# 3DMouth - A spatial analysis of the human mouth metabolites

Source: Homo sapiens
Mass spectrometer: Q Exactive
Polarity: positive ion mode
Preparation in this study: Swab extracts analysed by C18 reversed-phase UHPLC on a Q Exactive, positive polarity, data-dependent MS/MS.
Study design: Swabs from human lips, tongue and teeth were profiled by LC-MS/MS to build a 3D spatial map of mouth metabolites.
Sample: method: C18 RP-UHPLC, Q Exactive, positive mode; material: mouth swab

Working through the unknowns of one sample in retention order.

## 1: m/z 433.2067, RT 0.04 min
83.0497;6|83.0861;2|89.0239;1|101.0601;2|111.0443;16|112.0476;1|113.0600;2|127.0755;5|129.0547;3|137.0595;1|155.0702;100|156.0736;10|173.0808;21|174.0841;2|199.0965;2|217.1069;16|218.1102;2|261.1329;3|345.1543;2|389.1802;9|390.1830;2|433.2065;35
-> [M+H]+ of C20H32O10; best candidate, uncertain: 1,4,7,14,17,20-hexaoxacyclohexacosane-8,13,21,26-tetrone, O=C1CCCCC(=O)OCCOCCOC(=O)CCCCC(=O)OCCOCCO1. Likely class: Carboxylic acids and derivatives.
Structure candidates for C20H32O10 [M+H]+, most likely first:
0.67 1,4,7,14,17,20-hexaoxacyclohexacosane-8,13,21,26-tetrone, O=C1CCCCC(=O)OCCOCCOC(=O)CCCCC(=O)OCCOCCO1
0.33 other
Assigned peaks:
83.0497 C5H7O+
111.0443 C6H7O2+
127.0755 C7H11O2+
433.2065 precursor

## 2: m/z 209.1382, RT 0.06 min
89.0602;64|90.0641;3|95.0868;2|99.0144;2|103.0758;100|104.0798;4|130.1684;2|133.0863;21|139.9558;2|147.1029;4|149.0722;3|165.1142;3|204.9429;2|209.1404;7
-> Likely COCCOCCOCCOCCO (C9H20O5, [M+H]+). Likely class: Organooxygen compounds.
Structure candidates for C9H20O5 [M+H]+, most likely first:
0.71 COCCOCCOCCOCCO
0.29 other
Assigned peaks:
89.0602 C4H9O2+
103.0758 C5H11O2+ (piece *CCOCCOC)
147.1029 C7H15O3+ (piece *CCOCCOCCOC)
209.1404 precursor

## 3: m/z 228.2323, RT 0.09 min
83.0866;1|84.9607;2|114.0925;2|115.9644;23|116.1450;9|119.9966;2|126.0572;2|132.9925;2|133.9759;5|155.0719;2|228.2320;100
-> Ion formula probably C14H30NO+. This scan alone may not settle the call.
